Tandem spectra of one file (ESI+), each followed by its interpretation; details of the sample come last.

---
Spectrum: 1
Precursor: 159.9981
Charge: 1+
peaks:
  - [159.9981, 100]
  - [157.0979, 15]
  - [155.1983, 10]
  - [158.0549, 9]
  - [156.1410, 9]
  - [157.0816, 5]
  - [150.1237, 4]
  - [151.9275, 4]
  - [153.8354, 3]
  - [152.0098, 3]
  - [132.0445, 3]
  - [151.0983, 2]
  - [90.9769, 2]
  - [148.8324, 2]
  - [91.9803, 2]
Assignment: No confident match or formula. Retention time: 13.1 min.

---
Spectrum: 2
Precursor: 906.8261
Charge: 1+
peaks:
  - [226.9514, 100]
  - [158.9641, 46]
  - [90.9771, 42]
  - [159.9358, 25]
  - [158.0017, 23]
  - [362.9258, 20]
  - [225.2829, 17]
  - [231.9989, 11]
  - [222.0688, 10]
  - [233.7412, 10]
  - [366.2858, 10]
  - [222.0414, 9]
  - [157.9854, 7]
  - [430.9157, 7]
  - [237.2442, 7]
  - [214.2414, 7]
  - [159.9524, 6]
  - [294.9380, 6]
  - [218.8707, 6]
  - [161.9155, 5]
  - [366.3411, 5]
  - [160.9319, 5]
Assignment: Reads as salt cluster ion (C13H13O26Na14+). Retention time: 13.1 min.

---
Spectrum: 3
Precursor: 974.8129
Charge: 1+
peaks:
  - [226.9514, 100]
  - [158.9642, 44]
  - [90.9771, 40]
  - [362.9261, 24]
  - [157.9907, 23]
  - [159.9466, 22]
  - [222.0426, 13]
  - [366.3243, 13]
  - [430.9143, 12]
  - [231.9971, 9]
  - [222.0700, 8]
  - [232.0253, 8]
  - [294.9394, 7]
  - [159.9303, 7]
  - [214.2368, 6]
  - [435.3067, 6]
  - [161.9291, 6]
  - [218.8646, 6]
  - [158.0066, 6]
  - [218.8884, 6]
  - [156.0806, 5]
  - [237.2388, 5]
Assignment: Reads as salt cluster ion (C14H10O24F6Na13+). A better scan would help confirm this. Retention time: 13.1 min.

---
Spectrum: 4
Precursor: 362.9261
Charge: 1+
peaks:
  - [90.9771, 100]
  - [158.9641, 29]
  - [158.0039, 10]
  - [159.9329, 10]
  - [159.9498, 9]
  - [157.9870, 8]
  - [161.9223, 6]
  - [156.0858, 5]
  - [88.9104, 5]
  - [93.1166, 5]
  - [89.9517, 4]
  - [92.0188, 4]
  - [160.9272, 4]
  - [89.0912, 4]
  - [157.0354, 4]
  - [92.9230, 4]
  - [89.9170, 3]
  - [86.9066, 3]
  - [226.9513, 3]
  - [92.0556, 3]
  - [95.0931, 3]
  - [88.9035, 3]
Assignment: Likely inorganic or metal-containing ion. Retention time: 13.1 min.

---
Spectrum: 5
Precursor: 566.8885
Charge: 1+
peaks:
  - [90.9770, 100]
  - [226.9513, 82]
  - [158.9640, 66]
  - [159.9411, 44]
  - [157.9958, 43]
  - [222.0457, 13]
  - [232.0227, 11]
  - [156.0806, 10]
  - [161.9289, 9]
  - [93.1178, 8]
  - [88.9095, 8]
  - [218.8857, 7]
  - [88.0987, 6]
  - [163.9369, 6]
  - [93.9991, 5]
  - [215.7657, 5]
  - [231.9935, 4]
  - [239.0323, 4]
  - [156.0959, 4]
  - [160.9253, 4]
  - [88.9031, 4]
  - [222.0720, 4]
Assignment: Likely inorganic or metal-containing ion. Retention time: 13.1 min.

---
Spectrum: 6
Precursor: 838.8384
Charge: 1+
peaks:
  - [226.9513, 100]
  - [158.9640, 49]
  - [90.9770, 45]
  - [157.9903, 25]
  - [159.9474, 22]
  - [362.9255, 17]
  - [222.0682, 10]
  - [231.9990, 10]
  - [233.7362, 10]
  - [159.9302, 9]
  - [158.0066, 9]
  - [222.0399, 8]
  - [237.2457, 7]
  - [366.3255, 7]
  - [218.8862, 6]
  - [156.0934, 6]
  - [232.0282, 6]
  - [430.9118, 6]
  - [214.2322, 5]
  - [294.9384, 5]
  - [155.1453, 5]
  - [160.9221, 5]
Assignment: Reads as salt cluster ion (C12H8O20F6Na11+). A better scan would help confirm this. Retention time: 13.1 min.

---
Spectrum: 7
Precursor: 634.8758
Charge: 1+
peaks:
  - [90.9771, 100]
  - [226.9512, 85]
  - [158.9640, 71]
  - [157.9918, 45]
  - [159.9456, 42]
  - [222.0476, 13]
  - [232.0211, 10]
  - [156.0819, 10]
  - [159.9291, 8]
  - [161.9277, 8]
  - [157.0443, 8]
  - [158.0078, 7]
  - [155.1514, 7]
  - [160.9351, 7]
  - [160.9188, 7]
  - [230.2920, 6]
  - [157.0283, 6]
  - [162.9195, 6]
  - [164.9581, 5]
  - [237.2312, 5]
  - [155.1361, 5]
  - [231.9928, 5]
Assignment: Likely inorganic or metal-containing ion. Retention time: 13.1 min.

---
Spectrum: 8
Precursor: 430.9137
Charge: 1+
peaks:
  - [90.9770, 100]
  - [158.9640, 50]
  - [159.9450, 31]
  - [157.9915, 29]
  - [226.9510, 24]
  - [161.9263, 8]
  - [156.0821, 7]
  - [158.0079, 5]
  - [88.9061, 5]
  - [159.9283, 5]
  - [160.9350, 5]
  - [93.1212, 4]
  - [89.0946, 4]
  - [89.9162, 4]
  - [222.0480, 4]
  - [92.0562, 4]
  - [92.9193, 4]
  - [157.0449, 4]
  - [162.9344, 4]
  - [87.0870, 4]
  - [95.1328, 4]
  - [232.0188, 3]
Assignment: Likely inorganic or metal-containing ion. A better scan would help confirm this. Retention time: 13.1 min.

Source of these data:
MS platform: Q Exactive HF
Study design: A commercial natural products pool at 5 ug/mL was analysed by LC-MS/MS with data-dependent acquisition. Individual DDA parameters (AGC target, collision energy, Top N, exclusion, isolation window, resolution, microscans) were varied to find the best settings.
Sample metadata: run type: blank
Project: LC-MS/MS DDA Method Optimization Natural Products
